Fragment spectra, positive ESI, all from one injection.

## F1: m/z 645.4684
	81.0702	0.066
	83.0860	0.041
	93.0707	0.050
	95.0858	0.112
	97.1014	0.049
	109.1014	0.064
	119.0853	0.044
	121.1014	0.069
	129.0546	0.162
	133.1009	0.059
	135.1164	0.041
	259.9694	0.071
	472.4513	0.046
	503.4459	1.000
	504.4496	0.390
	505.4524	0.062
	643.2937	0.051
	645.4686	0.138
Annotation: Best ion formula, uncertain: C37H66NaO7+. Retention time: 17.4 min.
Peak assignments: m/z 645.4686 precursor; m/z 135.1164 C10H15+; m/z 133.1009 C10H13+; m/z 129.0546 C6H9O3+; m/z 121.1014 C9H13+; m/z 119.0853 C9H11+; m/z 109.1014 C8H13+; m/z 97.1014 C7H13+; m/z 95.0858 C7H11+; m/z 93.0707 C7H9+; m/z 83.0860 C6H11+; m/z 81.0702 C6H9+

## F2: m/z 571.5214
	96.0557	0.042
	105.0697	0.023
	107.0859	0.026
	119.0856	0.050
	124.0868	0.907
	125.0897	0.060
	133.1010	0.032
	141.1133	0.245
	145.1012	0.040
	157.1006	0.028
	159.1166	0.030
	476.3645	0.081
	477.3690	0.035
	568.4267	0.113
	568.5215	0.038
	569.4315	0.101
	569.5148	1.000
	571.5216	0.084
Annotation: Best ion formula, uncertain: C36H65N4O+. The selected precursor is its M+2 isotope peak. Retention time: 17.4 min.

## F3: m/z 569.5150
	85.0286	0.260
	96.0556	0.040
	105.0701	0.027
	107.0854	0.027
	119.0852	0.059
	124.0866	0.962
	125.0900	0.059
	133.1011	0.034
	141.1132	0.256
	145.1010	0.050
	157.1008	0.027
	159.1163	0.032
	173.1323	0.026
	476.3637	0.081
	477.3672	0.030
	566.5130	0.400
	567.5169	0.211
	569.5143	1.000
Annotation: Best ion formula, uncertain: C36H65N4O+. Retention time: 17.4 min.
Peak assignments: m/z 569.5143 precursor; m/z 145.1010 C11H13+; m/z 141.1132 C6H13N4+; m/z 124.0866 C6H10N3+; m/z 119.0852 C9H11+; m/z 96.0556 C4H6N3+

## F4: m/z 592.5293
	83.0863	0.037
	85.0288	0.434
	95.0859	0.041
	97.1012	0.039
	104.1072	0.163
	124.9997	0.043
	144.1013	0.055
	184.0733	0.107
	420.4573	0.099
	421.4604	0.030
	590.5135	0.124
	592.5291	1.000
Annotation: A weak lead: CAR 30:2, C37H69NO4, [M+H]+. Retention time: 17.5 min.
Peak assignments: m/z 592.5291 precursor; m/z 420.4573 C29H58N+; m/z 184.0733 C9H12O4+•; m/z 104.1072 C5H14NO+; m/z 97.1012 C7H13+; m/z 95.0859 C7H11+; m/z 85.0288 C4H5O2+; m/z 83.0863 C6H11+

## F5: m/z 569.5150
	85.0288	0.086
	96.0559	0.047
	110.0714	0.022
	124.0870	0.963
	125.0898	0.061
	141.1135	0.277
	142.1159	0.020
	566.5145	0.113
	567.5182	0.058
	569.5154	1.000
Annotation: Best ion formula, uncertain: C36H65N4O+. Retention time: 17.5 min.
Peak assignments: m/z 569.5154 precursor; m/z 141.1135 C6H13N4+; m/z 124.0870 C6H10N3+; m/z 96.0559 C4H6N3+

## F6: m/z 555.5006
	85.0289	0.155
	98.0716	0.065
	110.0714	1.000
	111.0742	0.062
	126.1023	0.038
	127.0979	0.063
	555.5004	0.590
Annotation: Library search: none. No formula scored well. Small ions: 127.0979 C5H11N4+, 110.0714 C5H8N3+, 98.0716 C4H8N3+, 85.0289 C4H5O2+. Retention time: 17.5 min.

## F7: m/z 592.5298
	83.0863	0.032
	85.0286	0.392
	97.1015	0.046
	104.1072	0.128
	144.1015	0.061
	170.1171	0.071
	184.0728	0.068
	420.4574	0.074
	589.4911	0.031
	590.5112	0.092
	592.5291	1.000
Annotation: A weak lead: CAR 30:2, C37H69NO4, [M+H]+. Retention time: 17.5 min.
Peak assignments: m/z 592.5291 precursor; m/z 420.4574 C29H58N+; m/z 184.0728 C9H12O4+•; m/z 170.1171 C9H16NO2+; m/z 144.1015 C7H14NO2+; m/z 104.1072 C5H14NO+; m/z 97.1015 C7H13+; m/z 85.0286 C4H5O2+; m/z 83.0863 C6H11+

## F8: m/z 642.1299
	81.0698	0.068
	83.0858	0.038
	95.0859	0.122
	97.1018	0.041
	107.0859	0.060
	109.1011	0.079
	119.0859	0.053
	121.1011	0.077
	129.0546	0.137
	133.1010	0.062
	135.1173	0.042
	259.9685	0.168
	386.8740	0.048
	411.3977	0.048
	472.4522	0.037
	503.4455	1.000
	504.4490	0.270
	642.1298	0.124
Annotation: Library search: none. No formula scored well. Small ions: 133.1010 C10H13+, 121.1011 C9H13+, 119.0859 C9H11+, 109.1011 C8H13+, 107.0859 C8H11+, 95.0859 C7H11+, 81.0698 C6H9+. Retention time: 17.5 min.

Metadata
Organism or sample type: Suberea (sponge)
Sample metadata: extract: dichloromethane-methanol (1:1); material: frozen sponge tissue; method: C18 reversed phase, positive ESI, Bruker ImpactII Qq-TOF; setting: Solomon Islands
Project: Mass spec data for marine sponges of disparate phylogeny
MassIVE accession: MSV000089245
